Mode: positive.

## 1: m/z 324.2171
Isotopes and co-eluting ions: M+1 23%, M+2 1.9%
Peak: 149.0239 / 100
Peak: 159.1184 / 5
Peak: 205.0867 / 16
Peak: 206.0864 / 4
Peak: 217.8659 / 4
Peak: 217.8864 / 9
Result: Tentative composition C18H30NO4+. Likely class: Benzene and substituted derivatives. Confidence 0.86. Eluted at 0.9 min. Collision energy 30.
Peak assignments: 149.0239 C8H5O3+

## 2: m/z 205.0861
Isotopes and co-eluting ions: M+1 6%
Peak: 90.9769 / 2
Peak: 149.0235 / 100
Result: Tentative composition C12H13O3+. May be an in-source fragment. Confidence 0.88. Eluted at 0.9 min. Collision energy 30.
Peak assignments: 149.0235 C8H5O3+

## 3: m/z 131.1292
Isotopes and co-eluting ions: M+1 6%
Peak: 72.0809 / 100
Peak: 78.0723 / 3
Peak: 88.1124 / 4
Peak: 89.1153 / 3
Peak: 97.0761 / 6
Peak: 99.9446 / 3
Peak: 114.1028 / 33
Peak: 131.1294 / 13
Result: [M+H]+ of C5H14N4, probably Agmatine, N=C(N)NCCCCN. Likely class: Organonitrogen compounds. Confidence 0.90. Eluted at 0.9 min. Collision energy 30.
Structure candidates for C5H14N4 [M+H]+, most likely first: 90% Agmatine, N=C(N)NCCCCN; 10% something else
Peak assignments: 131.1294 C5H15N4+ (precursor); 114.1028 C5H12N3+; 72.0809 C4H10N+

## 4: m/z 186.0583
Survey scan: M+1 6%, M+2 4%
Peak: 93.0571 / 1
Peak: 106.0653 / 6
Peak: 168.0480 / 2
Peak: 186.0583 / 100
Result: Tentative composition C8H12NO2S+. This spectrum alone may not be enough to confirm it. Confidence 0.80. Eluted at 0.9 min. Collision energy 30.
Peak assignments: 186.0583 C8H12NO2S+ (precursor); 168.0480 C8H10NOS+; 106.0653 C7H8N+; 93.0571 C6H7N+•

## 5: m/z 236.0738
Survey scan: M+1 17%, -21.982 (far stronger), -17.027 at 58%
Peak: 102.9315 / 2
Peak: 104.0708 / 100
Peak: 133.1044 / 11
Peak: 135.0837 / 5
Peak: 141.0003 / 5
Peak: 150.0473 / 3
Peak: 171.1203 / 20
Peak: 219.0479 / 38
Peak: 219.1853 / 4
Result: Tentative composition C12H14NO2S+. Another ion of the same compound would help confirm this. Confidence 0.86. Eluted at 0.9 min. Collision energy 30.
Peak assignments: 219.0479 C12H11O2S+; 141.0003 C6H5O2S+

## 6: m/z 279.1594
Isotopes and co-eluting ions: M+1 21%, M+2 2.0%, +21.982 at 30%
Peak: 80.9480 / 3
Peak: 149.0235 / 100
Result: [M+H]+ of C16H22O4; a weak lead is Dibutyl phthalate, CCCCOC(=O)c1ccccc1C(=O)OCCCC or something close to it. Likely class: Benzene and substituted derivatives. Confidence 0.52. Eluted at 0.9 min. Collision energy 30.
Structure candidates for C16H22O4 [M+H]+, most likely first: 48% Dibutyl phthalate, CCCCOC(=O)c1ccccc1C(=O)OCCCC; 52% something else
Peak assignments: 149.0235 C8H5O3+

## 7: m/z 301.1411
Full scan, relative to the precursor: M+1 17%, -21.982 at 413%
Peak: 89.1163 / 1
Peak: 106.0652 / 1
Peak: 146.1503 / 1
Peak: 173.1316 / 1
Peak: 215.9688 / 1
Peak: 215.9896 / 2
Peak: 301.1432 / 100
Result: Tentative composition C16H22NaO4+. A better scan would help confirm this. Eluted at 0.9 min. Collision energy 30.

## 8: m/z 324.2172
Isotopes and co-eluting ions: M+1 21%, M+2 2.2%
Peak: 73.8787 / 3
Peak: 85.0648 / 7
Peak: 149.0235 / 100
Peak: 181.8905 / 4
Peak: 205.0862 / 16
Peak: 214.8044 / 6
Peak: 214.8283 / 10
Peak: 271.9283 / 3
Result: Likely Dipentyl phthalate, CCCCCOC(=O)c1ccccc1C(=O)OCCCCC or a close isomer (C18H26O4, [M+NH4]+). Likely class: Benzene and substituted derivatives. A better scan would help confirm this. Confidence 0.78. Eluted at 0.9 min. Collision energy 30.
Peak assignments: 149.0235 C8H5O3+; 85.0648 C5H9O+

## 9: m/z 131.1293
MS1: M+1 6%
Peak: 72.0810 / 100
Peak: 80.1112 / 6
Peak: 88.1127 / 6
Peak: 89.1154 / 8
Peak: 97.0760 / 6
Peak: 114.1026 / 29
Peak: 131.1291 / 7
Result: [M+H]+ of C5H14N4, probably Agmatine, N=C(N)NCCCCN. Likely class: Organonitrogen compounds. Confidence 0.90. Eluted at 1.0 min. Collision energy 30.
Structure candidates for C5H14N4 [M+H]+, most likely first: 90% Agmatine, N=C(N)NCCCCN; 10% something else
Peak assignments: 131.1291 C5H15N4+ (precursor); 114.1026 C5H12N3+; 72.0810 C4H10N+

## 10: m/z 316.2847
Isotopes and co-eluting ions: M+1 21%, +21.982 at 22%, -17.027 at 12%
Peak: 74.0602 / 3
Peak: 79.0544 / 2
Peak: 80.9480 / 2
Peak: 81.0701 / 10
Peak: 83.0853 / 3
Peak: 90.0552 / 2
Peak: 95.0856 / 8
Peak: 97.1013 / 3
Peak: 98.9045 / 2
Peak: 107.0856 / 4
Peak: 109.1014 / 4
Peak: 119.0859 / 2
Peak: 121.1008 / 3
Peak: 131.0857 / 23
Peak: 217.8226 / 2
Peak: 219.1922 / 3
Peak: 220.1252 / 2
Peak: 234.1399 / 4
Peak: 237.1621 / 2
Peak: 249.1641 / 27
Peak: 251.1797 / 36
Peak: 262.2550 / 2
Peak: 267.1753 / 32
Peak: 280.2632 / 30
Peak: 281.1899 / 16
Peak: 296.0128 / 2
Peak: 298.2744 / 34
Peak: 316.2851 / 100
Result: Ion C18H38NO3+, likely [M+H]+ of C18H37NO3; structure open. Eluted at 1.0 min. Collision energy 30.

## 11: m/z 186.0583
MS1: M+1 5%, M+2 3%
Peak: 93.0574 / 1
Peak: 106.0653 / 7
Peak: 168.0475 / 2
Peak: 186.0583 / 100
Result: Tentative composition C8H12NO2S+. This spectrum alone may not be enough to confirm it. Confidence 0.79. Eluted at 1.0 min. Collision energy 30.
Peak assignments: 186.0583 C8H12NO2S+ (precursor); 168.0475 C8H10NOS+; 106.0653 C7H8N+; 93.0574 C6H7N+•

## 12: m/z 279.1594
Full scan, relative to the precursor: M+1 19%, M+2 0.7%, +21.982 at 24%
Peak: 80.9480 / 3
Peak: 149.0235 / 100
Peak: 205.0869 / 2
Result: [M+H]+ of C16H22O4; a weak lead is Dibutyl phthalate, CCCCOC(=O)c1ccccc1C(=O)OCCCC or something close to it. Likely class: Benzene and substituted derivatives. Confidence 0.52. Eluted at 1.0 min. Collision energy 30.
Structure candidates for C16H22O4 [M+H]+, most likely first: 41% Dibutyl phthalate, CCCCOC(=O)c1ccccc1C(=O)OCCCC; 4% Octyl hydrogen phthalate, CCCCCCCCOC(=O)c1ccccc1C(=O)O; 3% Diisobutyl phthalate, CC(C)COC(=O)c1ccccc1C(=O)OCC(C)C; 52% something else
Peak assignments: 149.0235 C8H5O3+

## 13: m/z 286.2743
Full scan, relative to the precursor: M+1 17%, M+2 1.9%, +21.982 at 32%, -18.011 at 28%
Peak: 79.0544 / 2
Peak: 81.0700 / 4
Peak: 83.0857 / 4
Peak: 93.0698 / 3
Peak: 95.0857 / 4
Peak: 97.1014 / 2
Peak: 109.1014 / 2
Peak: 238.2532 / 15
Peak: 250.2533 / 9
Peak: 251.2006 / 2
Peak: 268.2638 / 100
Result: Ion C17H36NO2+, likely [M+H]+ of C17H35NO2; structure open. Confidence 1.00. Eluted at 1.0 min. Collision energy 30.
Peak assignments: 268.2638 C17H34NO+; 250.2533 C17H32N+; 238.2532 C16H32N+; 95.0857 C7H11+

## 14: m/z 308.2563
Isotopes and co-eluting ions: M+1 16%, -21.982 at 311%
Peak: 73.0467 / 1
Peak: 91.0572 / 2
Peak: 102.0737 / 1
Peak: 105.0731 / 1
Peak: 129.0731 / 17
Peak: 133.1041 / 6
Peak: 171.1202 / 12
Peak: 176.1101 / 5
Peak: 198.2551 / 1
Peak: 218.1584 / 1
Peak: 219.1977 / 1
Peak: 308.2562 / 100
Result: The ion is C17H35NNaO2+. Another ion of the same compound would help confirm this. Eluted at 1.0 min. Collision energy 30.

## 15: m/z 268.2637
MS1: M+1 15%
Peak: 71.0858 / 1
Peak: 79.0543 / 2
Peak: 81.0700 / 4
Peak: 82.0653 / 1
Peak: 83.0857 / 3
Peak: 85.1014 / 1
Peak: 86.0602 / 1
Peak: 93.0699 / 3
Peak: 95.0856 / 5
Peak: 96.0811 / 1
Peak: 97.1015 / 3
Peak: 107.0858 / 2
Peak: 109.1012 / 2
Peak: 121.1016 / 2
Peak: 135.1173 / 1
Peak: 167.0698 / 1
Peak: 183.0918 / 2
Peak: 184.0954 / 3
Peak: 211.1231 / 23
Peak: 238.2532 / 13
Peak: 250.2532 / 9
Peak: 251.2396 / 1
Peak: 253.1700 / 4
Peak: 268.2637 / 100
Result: The ion is C17H34NO+. Confidence 0.99. Eluted at 1.0 min. Collision energy 30.
Peak assignments: 268.2637 C17H34NO+ (precursor); 250.2532 C17H32N+; 238.2532 C16H32N+; 135.1173 C10H15+; 121.1016 C9H13+; 109.1012 C8H13+; 107.0858 C8H11+; 97.1015 C7H13+; 95.0856 C7H11+; 93.0699 C7H9+; 85.1014 C6H13+; 83.0857 C6H11+; 82.0653 C5H8N+; 81.0700 C6H9+; 79.0543 C6H7+; 71.0858 C5H11+

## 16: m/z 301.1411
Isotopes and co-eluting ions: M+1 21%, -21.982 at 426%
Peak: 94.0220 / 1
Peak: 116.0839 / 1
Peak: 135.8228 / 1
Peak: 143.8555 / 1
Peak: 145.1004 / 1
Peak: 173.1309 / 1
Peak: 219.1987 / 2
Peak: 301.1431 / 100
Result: Tentative composition C16H22NaO4+. A better scan would help confirm this. Eluted at 1.0 min. Collision energy 30.

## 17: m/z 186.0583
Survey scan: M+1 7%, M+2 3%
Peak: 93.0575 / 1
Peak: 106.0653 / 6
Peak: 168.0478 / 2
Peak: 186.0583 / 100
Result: Tentative composition C8H12NO2S+. This spectrum alone may not be enough to confirm it. Confidence 0.76. Eluted at 1.0 min. Collision energy 30.
Peak assignments: 186.0583 C8H12NO2S+ (precursor); 168.0478 C8H10NOS+; 106.0653 C7H8N+; 93.0575 C6H7N+•

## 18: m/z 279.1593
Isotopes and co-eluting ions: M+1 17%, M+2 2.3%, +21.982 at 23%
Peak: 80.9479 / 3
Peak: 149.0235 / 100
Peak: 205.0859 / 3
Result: [M+H]+ of C16H22O4; a weak lead is Dibutyl phthalate, CCCCOC(=O)c1ccccc1C(=O)OCCCC or something close to it. Likely class: Benzene and substituted derivatives. Confidence 0.58. Eluted at 1.0 min. Collision energy 30.
Structure candidates for C16H22O4 [M+H]+, most likely first: 47% Dibutyl phthalate, CCCCOC(=O)c1ccccc1C(=O)OCCCC; 5% Diisobutyl phthalate, CC(C)COC(=O)c1ccccc1C(=O)OCC(C)C; 4% Octyl hydrogen phthalate, CCCCCCCCOC(=O)c1ccccc1C(=O)O; 3% Butyl isobutyl phthalate, CCCCOC(=O)c1ccccc1C(=O)OCC(C)C; 41% something else
Peak assignments: 149.0235 C8H5O3+

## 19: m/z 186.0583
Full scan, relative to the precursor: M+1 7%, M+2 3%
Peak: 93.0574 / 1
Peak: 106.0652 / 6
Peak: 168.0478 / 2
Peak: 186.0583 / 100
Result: Tentative composition C8H12NO2S+. This spectrum alone may not be enough to confirm it. Confidence 0.72. Eluted at 1.0 min. Collision energy 30.
Peak assignments: 186.0583 C8H12NO2S+ (precursor); 168.0478 C8H10NOS+; 106.0652 C7H8N+; 93.0574 C6H7N+•

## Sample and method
Organism or sample type: Arabidopsis thaliana
Acquired on: Thermo Q Exactive HF hybrid Orbitrap
Material: plant tissue
Method: lipidomics, CSH C18, positive mode
Study: Arabidopsis Nit1 knockout metabolomics
